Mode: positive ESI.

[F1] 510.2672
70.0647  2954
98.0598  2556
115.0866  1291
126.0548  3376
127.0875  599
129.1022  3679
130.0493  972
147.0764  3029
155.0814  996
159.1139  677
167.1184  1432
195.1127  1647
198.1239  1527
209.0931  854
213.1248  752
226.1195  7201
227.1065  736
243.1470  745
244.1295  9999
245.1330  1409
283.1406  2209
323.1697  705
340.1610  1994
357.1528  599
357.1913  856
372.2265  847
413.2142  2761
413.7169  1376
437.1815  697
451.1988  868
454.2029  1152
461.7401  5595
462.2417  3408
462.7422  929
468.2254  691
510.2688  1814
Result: Best ion formula, uncertain: C22H36N7O7+. RT 0.6 min.
Peaks:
  70.0647 = C4H8N+
  98.0598 = C5H8NO+
  115.0866 = C5H11N2O+
  126.0548 = C6H8NO2+
  127.0875 = C6H11N2O+
  130.0493 = C5H8NO3+
  147.0764 = C5H11N2O3+
  167.1184 = C9H15N2O+
  195.1127 = C10H15N2O2+
  198.1239 = C9H16N3O2+
  209.0931 = C10H13N2O3+
  226.1195 = C10H16N3O3+
  227.1065 = C15H15O2+
  283.1406 = C12H19N4O4+
  340.1610 = C14H22N5O5+
  357.1528 = C13H21N6O6+
  413.2142 = C17H29N6O6+
  454.2029 = C18H28N7O7+
  510.2688 = precursor

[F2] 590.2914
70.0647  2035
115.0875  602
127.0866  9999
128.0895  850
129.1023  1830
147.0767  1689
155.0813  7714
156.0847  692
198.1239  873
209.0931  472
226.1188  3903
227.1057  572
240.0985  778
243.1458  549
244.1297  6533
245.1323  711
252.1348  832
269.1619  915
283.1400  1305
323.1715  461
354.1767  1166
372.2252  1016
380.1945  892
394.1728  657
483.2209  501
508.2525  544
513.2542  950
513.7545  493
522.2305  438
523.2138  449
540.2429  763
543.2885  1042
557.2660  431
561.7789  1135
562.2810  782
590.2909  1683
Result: By mass alone: 115.0875 C5H11N2O+, 70.0647 C4H8N+. No formula scored well. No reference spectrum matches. RT 0.7 min.

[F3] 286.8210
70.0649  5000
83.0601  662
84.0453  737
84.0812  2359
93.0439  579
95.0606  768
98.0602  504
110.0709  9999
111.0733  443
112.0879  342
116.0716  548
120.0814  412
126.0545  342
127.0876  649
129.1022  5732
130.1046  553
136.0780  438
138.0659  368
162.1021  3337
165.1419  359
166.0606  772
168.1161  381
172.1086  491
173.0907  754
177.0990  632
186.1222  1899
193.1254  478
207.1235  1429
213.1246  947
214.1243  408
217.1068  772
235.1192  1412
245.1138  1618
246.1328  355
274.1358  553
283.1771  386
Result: By mass alone: 84.0812 C5H10N+, 84.0453 C4H6NO+, 83.0601 C4H7N2+, 70.0649 C4H8N+. No formula scored well. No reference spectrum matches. RT 0.9 min.

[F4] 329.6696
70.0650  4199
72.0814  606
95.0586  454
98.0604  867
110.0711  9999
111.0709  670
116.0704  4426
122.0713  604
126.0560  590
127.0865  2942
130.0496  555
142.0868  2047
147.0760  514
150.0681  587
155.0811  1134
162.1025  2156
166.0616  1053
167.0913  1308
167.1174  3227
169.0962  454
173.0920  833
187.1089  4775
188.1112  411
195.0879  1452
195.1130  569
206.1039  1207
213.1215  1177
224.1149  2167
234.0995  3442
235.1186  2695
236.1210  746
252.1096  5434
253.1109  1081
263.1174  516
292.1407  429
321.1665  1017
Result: By mass alone: 126.0560 C6H8NO2+, 116.0704 C5H10NO2+, 98.0604 C5H8NO+, 72.0814 C4H10N+, 70.0650 C4H8N+. No formula scored well. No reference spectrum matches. RT 1.1 min.

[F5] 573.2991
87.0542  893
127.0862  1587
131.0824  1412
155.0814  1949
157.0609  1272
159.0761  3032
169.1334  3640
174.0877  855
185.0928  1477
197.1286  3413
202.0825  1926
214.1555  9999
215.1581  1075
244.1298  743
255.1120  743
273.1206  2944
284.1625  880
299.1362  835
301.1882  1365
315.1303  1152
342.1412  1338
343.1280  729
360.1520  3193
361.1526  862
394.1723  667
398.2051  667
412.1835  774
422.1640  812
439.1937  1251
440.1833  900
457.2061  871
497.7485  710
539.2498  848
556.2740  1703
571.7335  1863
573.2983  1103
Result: Neutral losses: NH3 to 556.2740. By mass alone: 159.0761 C6H11N2O3+, 87.0542 C3H7N2O+. Ranked ion formulas (unconfirmed): C27H45N2O11+ (92% of fragment height). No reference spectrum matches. RT 1.2 min.

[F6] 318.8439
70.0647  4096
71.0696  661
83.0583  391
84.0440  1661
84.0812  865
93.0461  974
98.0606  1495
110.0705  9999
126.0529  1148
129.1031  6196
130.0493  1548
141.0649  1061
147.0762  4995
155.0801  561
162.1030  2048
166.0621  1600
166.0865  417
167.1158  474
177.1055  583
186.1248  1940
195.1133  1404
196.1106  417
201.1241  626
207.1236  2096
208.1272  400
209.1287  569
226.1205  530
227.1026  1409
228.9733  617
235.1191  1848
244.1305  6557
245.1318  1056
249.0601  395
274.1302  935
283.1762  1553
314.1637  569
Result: By mass alone: 110.0705 C5H8N3+, 98.0606 C5H8NO+, 84.0812 C5H10N+, 84.0440 C4H6NO+, 70.0647 C4H8N+. No formula scored well. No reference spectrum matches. RT 1.3 min.

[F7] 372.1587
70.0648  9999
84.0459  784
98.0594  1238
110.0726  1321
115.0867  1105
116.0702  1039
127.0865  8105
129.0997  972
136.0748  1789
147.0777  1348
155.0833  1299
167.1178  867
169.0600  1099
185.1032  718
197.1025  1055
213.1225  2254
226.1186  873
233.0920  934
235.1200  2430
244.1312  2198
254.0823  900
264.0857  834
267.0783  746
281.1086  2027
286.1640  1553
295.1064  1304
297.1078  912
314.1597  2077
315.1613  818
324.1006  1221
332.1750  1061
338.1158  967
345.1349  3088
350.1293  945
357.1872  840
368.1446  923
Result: By mass alone: 116.0702 C5H10NO2+, 115.0867 C5H11N2O+, 70.0648 C4H8N+. No formula scored well. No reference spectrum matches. RT 1.4 min.

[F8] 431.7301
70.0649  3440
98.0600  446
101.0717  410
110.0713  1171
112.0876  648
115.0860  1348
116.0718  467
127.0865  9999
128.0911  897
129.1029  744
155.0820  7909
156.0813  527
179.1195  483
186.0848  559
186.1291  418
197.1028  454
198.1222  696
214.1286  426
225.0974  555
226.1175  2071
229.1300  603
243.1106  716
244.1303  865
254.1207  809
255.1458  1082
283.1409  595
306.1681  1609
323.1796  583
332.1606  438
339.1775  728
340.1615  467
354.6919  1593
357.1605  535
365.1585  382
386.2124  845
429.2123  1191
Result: By mass alone: 156.0813 C11H10N+, 115.0860 C5H11N2O+, 70.0649 C4H8N+. No formula scored well. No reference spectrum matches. RT 1.4 min.

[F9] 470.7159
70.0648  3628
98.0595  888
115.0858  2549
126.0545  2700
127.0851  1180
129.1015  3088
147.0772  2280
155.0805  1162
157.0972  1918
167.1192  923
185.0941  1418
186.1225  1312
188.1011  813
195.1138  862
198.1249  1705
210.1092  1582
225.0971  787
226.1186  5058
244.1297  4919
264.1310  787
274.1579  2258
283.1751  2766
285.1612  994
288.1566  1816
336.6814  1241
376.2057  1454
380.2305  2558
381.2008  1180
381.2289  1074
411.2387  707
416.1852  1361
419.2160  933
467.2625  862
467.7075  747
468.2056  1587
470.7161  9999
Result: By mass alone: 115.0858 C5H11N2O+, 70.0648 C4H8N+. No formula scored well. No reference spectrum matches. RT 1.5 min.

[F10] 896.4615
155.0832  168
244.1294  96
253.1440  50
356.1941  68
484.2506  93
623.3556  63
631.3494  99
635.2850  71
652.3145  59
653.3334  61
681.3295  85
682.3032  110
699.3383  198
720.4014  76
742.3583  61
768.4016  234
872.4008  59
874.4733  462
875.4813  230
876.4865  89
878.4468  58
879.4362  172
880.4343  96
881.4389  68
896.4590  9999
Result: Neutral losses: NH3 to 879.4362, H2O to 878.4468. No formula scored well. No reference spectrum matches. RT 1.6 min.

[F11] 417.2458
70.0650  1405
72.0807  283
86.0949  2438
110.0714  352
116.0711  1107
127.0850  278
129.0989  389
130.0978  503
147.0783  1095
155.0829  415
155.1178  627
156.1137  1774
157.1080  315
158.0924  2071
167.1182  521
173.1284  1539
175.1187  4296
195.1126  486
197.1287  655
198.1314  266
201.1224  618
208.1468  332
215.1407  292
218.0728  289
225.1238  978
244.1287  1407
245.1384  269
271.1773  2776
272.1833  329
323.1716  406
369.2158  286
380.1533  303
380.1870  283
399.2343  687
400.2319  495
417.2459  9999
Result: Likely formula C17H32N6O6 ([M+H]+, ion C17H33N6O6+). Class: Polypeptides. RT 1.7 min.
Peaks:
  70.0650 = C4H8N+
  72.0807 = C4H10N+
  110.0714 = C5H8N3+
  116.0711 = C5H10NO2+
  130.0978 = C5H12N3O+
  147.0783 = C8H9N3+•
  155.1178 = C8H15N2O+
  156.1137 = C7H14N3O+
  157.1080 = C6H13N4O+
  158.0924 = C6H12N3O2+
  167.1182 = C9H15N2O+
  173.1284 = C8H17N2O2+
  175.1187 = C6H15N4O2+
  195.1126 = C10H15N2O2+
  197.1287 = C10H17N2O2+
  225.1238 = C11H17N2O3+
  244.1287 = C10H18N3O4+
  245.1384 = C12H21O5+
  271.1773 = C12H23N4O3+
  323.1716 = C15H23N4O4+
  399.2343 = C17H31N6O5+
  417.2459 = precursor

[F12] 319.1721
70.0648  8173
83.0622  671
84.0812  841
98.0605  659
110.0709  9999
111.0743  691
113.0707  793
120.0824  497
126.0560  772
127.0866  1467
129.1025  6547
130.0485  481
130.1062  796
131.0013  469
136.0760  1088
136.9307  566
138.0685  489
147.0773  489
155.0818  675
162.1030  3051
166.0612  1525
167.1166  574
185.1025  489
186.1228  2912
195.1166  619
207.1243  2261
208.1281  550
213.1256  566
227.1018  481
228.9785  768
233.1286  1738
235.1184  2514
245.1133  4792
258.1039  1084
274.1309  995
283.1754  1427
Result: By mass alone: 113.0707 C5H9N2O+, 110.0709 C5H8N3+, 98.0605 C5H8NO+, 84.0812 C5H10N+, 70.0648 C4H8N+. No formula scored well. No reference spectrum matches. RT 1.7 min.

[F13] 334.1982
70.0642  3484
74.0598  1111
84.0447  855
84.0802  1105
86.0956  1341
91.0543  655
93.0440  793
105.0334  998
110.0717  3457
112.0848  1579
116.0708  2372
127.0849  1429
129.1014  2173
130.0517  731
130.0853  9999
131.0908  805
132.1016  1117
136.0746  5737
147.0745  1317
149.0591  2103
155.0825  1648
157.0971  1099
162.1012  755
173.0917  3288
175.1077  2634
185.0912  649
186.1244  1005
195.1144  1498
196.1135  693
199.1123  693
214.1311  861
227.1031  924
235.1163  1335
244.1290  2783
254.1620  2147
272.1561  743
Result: Likely formula C14H27N3O6 ([M+H]+, ion C14H28N3O6+). This scan alone may not settle the call. RT 1.7 min.
Peaks:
  70.0642 = C4H8N+
  74.0598 = C3H8NO+
  84.0447 = C4H6NO+
  84.0802 = C5H10N+
  86.0956 = C5H12N+
  91.0543 = C7H7+
  93.0440 = C5H5N2+
  105.0334 = C7H5O+
  110.0717 = C5H8N3+
  116.0708 = C5H10NO2+
  130.0853 = C6H12NO2+
  132.1016 = C6H14NO2+
  149.0591 = C9H9O2+
  157.0971 = C7H13N2O2+
  173.0917 = C7H13N2O3+
  175.1077 = C7H15N2O3+
  185.0912 = C8H13N2O3+
  186.1244 = C8H16N3O2+
  244.1290 = C10H18N3O4+
  254.1620 = C13H22N2O3+•

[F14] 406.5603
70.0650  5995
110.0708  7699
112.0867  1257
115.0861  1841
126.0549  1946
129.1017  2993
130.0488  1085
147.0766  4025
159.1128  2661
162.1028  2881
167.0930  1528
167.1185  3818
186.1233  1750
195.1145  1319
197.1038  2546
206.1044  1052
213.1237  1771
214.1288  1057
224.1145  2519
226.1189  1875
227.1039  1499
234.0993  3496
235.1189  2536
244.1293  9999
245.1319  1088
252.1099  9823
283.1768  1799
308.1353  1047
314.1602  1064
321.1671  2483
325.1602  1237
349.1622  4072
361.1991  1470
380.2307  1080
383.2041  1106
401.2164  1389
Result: By mass alone: 167.1185 C9H15N2O+, 115.0861 C5H11N2O+, 110.0708 C5H8N3+, 70.0650 C4H8N+. No formula scored well. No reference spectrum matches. RT 1.9 min.

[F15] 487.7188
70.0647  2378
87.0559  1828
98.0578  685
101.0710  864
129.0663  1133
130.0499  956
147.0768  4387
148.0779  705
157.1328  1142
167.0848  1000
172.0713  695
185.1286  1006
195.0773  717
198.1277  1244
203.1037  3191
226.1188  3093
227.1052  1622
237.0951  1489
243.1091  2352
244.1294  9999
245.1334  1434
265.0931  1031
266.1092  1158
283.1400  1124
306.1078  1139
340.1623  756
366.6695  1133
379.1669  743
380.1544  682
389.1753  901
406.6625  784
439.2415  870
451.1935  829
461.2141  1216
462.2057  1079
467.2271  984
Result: By mass alone: 172.0713 C6H10N3O3+, 130.0499 C5H8NO3+, 101.0710 C4H9N2O+, 87.0559 C3H7N2O+, 70.0647 C4H8N+. No formula scored well. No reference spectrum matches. RT 2.1 min.

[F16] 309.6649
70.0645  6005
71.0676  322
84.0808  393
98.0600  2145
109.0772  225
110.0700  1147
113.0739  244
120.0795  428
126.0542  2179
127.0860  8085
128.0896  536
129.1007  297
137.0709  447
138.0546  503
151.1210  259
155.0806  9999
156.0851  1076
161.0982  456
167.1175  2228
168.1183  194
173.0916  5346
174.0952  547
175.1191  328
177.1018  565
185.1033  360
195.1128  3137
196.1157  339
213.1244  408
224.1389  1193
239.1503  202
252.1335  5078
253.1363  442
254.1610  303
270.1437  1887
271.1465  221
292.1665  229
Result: By mass alone: 70.0645 C4H8N+. No formula scored well. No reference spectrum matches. RT 2.4 min.

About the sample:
Organism or sample type: Homo sapiens
Mass spectrometer: maXis
Material: saliva
Extract: methanol
Time: time point 6
Project: SEED - Saliva Metabolomics
